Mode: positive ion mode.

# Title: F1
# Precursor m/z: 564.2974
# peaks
119.0847=9.2 "C9H11+",
129.0495=3.2,
133.0632=42.3,
268.2604=3.1,
279.1240=28.7 "C15H19O5+",
286.2645=3.3,
395.1757=3.6,
395.1946=3.2,
411.1943=4.0,
413.1968=100.0 "C24H29O6+",
503.1915=5.6,
523.1973=4.0,
547.2703=52.0 "C33H39O7+ (NH3 lost)",
547.3134=3.5,
564.2978=69.7 "precursor"
$$$$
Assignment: Likely formula C33H38O7 ([M+NH4]+, ion C33H42NO7+). tR 75 s.

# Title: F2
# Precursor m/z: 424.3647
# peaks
89.0603=8.9,
133.0868=15.7,
149.0238=29.6,
167.0323=5.5,
177.1137=6.3,
239.1476=79.7 "C10H23O6+",
279.1604=4.8,
389.3062=4.7,
407.2777=23.2,
407.3314=38.6,
424.3610=100.0 "precursor"
$$$$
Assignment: Likely Laureth-5, CCCCCCCCCCCCOCCOCCOCCOCCOCCO or a close isomer (C22H46O6, [M+NH4]+). Class: Organooxygen compounds. A better scan would help confirm this. tR 98 s.
Ranked candidates for C22H46O6 [M+NH4]+: Laureth-5, CCCCCCCCCCCCOCCOCCOCCOCCOCCO, p=0.70; CCCCCCCCCCC(C)OCCOCCOCCOCCOCCO, p=0.03; not listed, p=0.27

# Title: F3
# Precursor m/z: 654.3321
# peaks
525.1736=9.3,
581.2430=35.1 "C29H43O8P2+ (C4H11N lost)",
637.3066=100.0 "C33H51O8P2+ (NH3 lost)",
654.3343=25.0 "precursor"
$$$$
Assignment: [M+NH4]+ of C33H50O8P2; best candidate, uncertain: CC(C)(C)c1ccc(OP2(=O)OCC3(CO2)COP(=O)(Oc2ccc(C(C)(C)C)cc2C(C)(C)C)OC3)c(C(C)(C)C)c1. tR 173 s.
Ranked candidates for C33H50O8P2 [M+NH4]+: CC(C)(C)c1ccc(OP2(=O)OCC3(CO2)COP(=O)(Oc2ccc(C(C)(C)C)cc2C(C)(C)C)OC3)c(C(C)(C)C)c1, p=0.63; not listed, p=0.37

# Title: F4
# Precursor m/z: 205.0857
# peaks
65.0418=3.0,
121.0291=5.4 "C7H5O2+ (C5H8O lost)",
149.0231=100.0 "C8H5O3+ (C4H8 lost)",
170.0948=4.2,
188.1032=7.7,
205.0875=10.6 "precursor"
$$$$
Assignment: Tentatively Monobutyl phthalate, CCCCOC(=O)c1ccccc1C(=O)O or a related isomer (C12H14O4, [M+H-H2O]+). Class: Benzene and substituted derivatives. tR 188 s.
Ranked candidates for C12H14O4 [M+H-H2O]+: Monobutyl phthalate, CCCCOC(=O)c1ccccc1C(=O)O, p=0.37; not listed, p=0.63

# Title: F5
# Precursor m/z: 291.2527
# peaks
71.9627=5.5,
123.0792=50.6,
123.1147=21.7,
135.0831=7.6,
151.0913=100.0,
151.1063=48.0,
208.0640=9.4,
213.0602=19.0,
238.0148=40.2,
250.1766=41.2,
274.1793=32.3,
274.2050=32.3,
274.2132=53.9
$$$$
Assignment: Best ion formula, uncertain: C16H35O4+. A better scan would help confirm this. tR 81 s.

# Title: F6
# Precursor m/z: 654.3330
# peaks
337.0252=3.7,
393.0882=4.7 "C15H23O8P2+",
469.1194=3.3,
525.1819=12.2 "C25H35O8P2+",
581.2441=30.8 "C29H43O8P2+ (C4H11N lost)",
637.3068=100.0 "C33H51O8P2+ (NH3 lost)",
654.3335=12.9 "precursor"
$$$$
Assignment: [M+NH4]+ of C33H50O8P2; best candidate, uncertain: CC(C)(C)c1ccc(OP2(=O)OCC3(CO2)COP(=O)(Oc2ccc(C(C)(C)C)cc2C(C)(C)C)OC3)c(C(C)(C)C)c1. tR 162 s.
Ranked candidates for C33H50O8P2 [M+NH4]+: CC(C)(C)c1ccc(OP2(=O)OCC3(CO2)COP(=O)(Oc2ccc(C(C)(C)C)cc2C(C)(C)C)OC3)c(C(C)(C)C)c1, p=0.63; not listed, p=0.37

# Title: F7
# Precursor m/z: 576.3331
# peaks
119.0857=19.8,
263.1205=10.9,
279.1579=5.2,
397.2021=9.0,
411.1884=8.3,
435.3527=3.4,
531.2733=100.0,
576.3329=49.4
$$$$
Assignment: Losses from the precursor: C2H7N to 531.2733. Fragments with one fitting formula: 119.0857 C9H11+. tR 183 s.

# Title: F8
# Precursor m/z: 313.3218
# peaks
57.0706=0.7 "C4H9+",
60.0469=0.9,
71.0873=0.6,
91.0547=10.5 "C7H7+",
130.1671=0.6,
142.1592=8.4 "C9H20N+",
149.0235=15.8,
172.1690=12.2 "C10H22NO+",
205.0863=6.0,
239.0722=0.9,
268.2612=1.8,
271.1575=0.8,
295.2696=0.8,
296.2428=0.6,
313.3215=100.0 "precursor"
$$$$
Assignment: Likely formula C19H40N2O ([M+H]+, ion C19H41N2O+). Class: Carboxylic acids and derivatives. tR 74 s.

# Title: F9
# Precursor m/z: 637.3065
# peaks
337.0251=8.5,
393.0879=9.7 "C15H23O8P2+",
469.1197=6.6 "C21H27O8P2+",
525.1824=25.9 "C25H35O8P2+",
581.2444=66.7 "C29H43O8P2+ (C4H8 lost)",
637.3069=100.0 "precursor"
$$$$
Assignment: Best ion formula, uncertain: C33H51O8P2+. This ion alone may not settle the call. tR 162 s.

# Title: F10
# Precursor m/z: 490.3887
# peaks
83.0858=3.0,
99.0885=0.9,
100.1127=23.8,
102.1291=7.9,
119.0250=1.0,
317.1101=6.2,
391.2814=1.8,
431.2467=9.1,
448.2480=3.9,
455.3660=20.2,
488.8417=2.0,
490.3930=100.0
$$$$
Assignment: Fragments with one fitting formula: 100.1127 C6H14N+, 83.0858 C6H11+. tR 207 s.

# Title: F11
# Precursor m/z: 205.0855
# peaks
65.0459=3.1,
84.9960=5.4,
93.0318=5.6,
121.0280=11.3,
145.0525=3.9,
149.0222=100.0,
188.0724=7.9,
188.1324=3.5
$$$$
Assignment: Best ion formula, uncertain: C12H13O3+. A better scan would help confirm this. tR 76 s.

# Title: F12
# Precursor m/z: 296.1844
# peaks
149.0228=100.0 "C8H5O3+",
205.0852=20.7,
279.1594=21.8 "C16H23O4+ (NH3 lost)"
$$$$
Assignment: Likely Dibutyl phthalate, CCCCOC(=O)c1ccccc1C(=O)OCCCC or a close isomer (C16H22O4, [M+NH4]+). Class: Benzene and substituted derivatives. tR 193 s.
Ranked candidates for C16H22O4 [M+NH4]+: Dibutyl phthalate, CCCCOC(=O)c1ccccc1C(=O)OCCCC, p=0.45; Diisobutyl phthalate, CC(C)COC(=O)c1ccccc1C(=O)OCC(C)C, p=0.03; not listed, p=0.52

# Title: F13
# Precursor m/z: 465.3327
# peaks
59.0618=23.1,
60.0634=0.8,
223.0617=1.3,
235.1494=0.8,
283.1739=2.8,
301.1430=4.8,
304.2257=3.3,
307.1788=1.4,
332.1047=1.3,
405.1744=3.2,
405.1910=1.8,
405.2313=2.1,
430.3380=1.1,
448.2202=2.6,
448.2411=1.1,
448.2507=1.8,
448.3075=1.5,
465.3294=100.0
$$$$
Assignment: Ion formula C26H45N2O5+; adduct and structure open. This ion alone may not settle the call. tR 123 s.

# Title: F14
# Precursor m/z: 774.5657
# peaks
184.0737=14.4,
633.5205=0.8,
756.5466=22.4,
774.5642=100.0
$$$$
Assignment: Best ion formula, uncertain: C42H81NO9P+. tR 266 s.

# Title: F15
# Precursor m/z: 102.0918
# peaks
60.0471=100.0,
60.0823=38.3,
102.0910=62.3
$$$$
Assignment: Best ion formula, uncertain: C5H12NO+. tR 277 s.

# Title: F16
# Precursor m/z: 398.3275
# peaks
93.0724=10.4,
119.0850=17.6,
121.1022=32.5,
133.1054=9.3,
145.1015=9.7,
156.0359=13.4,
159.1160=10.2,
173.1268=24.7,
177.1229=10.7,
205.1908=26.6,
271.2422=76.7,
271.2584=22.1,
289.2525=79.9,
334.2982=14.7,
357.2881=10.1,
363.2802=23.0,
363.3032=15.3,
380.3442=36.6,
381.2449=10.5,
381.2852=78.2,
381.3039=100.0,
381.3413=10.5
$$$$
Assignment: Best ion formula, uncertain: C23H44NO4+. tR 175 s.

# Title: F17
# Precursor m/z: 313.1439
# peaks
59.0635=3.3,
91.0549=76.3 "C7H7+",
121.0329=3.3,
149.0226=100.0 "C8H5O3+",
205.0849=28.1 "C12H13O3+",
239.0701=4.6 "C15H11O3+ (C4H10O lost)",
313.1479=46.8
$$$$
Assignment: Likely Benzyl butyl phthalate, CCCCOC(=O)c1ccccc1C(=O)OCc1ccccc1 or a close isomer (C19H20O4, [M+H]+). Class: Benzene and substituted derivatives. tR 177 s.
Ranked candidates for C19H20O4 [M+H]+: Benzyl butyl phthalate, CCCCOC(=O)c1ccccc1C(=O)OCc1ccccc1, p=0.45; not listed, p=0.55

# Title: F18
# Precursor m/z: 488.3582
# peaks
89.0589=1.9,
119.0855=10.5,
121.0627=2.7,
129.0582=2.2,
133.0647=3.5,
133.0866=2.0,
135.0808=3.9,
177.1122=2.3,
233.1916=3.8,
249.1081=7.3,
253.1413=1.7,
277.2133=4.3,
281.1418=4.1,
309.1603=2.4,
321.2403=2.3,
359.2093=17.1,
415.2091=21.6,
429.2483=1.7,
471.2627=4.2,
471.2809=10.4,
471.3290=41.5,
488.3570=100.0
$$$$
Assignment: Ion formula C26H50NO7+; adduct and structure open. A better scan would help confirm this. tR 78 s.

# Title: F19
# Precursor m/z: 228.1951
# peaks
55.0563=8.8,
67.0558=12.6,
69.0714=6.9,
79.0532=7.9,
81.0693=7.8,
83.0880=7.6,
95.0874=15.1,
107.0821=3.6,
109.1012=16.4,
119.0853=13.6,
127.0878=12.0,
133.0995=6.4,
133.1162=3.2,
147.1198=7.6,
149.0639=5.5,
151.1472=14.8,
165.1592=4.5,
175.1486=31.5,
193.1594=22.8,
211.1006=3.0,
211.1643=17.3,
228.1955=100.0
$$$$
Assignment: Ion formula C13H26NO2+; adduct and structure open. A better scan would help confirm this. tR 200 s.

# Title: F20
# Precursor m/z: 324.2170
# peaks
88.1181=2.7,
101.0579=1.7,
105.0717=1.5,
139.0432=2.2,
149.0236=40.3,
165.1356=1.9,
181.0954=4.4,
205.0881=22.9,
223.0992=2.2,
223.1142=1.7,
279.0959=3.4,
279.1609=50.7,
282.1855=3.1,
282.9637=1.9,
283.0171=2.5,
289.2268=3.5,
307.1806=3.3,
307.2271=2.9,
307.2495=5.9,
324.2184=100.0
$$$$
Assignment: Ion formula C18H30NO4+; adduct and structure open. A better scan would help confirm this. tR 77 s.

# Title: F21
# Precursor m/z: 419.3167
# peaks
57.0718=2.7,
71.0869=12.1,
85.1009=8.8 "C6H13+",
121.0316=1.8,
127.1476=14.6 "C9H19+",
149.0230=57.3 "C8H5O3+",
167.0316=5.6,
275.1645=15.5 "C17H23O3+",
293.1761=16.4 "C17H25O4+",
419.3163=100.0 "precursor"
$$$$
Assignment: Likely Diisononyl phthalate, CC(C)CCCCCCOC(=O)c1ccccc1C(=O)OCCCCCCC(C)C or a close isomer (C26H42O4, [M+H]+). Class: Benzene and substituted derivatives. tR 270 s.
Ranked candidates for C26H42O4 [M+H]+: Diisononyl phthalate, CC(C)CCCCCCOC(=O)c1ccccc1C(=O)OCCCCCCC(C)C, p=0.76; Bis(3,5,5-trimethylhexyl) phthalate, CC(CCOC(=O)c1ccccc1C(=O)OCCC(C)CC(C)(C)C)CC(C)(C)C, p=0.08; not listed, p=0.16

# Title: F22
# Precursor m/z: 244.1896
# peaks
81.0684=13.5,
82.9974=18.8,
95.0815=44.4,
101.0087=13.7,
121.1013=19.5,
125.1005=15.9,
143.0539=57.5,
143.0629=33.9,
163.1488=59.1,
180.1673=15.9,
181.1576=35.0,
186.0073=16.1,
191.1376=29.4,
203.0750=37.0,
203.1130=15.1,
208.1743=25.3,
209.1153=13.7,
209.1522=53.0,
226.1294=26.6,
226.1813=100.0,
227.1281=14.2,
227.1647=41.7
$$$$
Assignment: Losses from the precursor: H2O + NH3 to 209.1522. tR 182 s.

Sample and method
Organism: Homo sapiens
Material: HuH-7_Lok liver cell line cells
Strain: HuH-7_Lok
Dose: 200 µM oleate for 24 h
Genotype: non-targeting shRNA control
Medium: delipidated serum DMEM
Treatment: BSA-oleate
Project: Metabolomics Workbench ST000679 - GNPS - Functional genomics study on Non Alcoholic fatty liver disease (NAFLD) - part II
